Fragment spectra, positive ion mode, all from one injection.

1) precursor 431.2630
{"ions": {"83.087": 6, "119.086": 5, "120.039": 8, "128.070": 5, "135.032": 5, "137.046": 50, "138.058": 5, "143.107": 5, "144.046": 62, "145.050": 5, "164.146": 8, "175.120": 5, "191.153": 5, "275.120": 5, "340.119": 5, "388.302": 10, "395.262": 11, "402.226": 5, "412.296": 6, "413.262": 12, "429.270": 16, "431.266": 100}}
Low-mass fragments fit 164.146 C11H18N+, 83.087 C6H11+. RT = 271 s

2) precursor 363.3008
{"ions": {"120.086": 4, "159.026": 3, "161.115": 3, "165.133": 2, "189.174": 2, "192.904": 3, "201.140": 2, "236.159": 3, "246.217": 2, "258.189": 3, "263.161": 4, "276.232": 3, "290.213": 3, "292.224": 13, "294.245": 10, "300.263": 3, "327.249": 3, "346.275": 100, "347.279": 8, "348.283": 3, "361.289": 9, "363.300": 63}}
Best ion formula, uncertain: C22H39N2O2+. A better scan would help confirm this. Estimated probability 0.80. RT = 273 s.
Peaks: m/z 294.245 C18H32NO2+ loss of C4H7N | m/z 346.275 C22H36NO2+ loss of NH3 | m/z 363.300 C22H39N2O2+ precursor

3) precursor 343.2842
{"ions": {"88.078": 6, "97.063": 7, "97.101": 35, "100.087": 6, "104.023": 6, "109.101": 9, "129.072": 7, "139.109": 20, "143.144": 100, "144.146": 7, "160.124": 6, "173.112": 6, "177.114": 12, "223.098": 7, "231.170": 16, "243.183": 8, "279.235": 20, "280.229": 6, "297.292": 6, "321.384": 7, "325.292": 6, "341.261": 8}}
Best ion formula, uncertain: C20H39O4+. Estimated probability 0.57. RT = 392 s.
Peaks: m/z 97.101 C7H13+ | m/z 109.101 C8H13+ | m/z 129.072 C10H9+ | m/z 143.144 C9H19O+ | m/z 279.235 C18H31O2+ loss of C2H8O2

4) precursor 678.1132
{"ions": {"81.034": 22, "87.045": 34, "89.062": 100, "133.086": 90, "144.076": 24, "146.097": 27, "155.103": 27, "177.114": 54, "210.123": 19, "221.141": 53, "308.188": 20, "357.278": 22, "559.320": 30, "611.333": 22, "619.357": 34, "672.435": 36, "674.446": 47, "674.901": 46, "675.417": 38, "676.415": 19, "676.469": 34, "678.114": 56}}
Low-mass fragments fit 89.062 C4H9O2+, 87.045 C4H7O2+. Commonly read as 89.062 (polyethylene glycol unit), though other structures fit. RT = 406 s

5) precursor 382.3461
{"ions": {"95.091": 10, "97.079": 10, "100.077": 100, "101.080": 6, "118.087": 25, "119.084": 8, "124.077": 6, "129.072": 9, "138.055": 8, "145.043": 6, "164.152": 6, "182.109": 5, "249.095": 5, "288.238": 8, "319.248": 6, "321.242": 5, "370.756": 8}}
Best ion formula, uncertain: C25H45NNa+. This ion alone may not settle the call. Some main peaks are unassigned, so the spectrum may be mixed. RT = 429 s

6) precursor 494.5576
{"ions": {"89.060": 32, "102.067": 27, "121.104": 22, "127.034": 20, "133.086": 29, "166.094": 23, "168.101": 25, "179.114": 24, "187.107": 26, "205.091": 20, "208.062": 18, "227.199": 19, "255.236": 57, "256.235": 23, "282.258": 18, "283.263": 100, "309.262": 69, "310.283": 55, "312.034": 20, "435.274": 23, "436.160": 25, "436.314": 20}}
Low-mass fragments fit 89.060 C4H9O2+. Commonly read as 89.060 (polyethylene glycol unit), though other structures fit. RT = 449 s

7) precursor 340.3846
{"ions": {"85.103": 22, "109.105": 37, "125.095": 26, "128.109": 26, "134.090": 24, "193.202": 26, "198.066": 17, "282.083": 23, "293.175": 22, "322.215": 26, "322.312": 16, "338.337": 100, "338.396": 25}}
Low-mass fragments fit 128.109 C7H14NO+, 85.103 C6H13+. RT = 565 s

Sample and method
Sample origin: Homo sapiens
Acquired on: maXis
Study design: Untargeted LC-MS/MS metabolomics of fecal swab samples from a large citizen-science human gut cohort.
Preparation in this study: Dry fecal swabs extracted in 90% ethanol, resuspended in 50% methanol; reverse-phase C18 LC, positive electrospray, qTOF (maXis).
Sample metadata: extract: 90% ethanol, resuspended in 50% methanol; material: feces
Data set: AmericanGut3K dataset
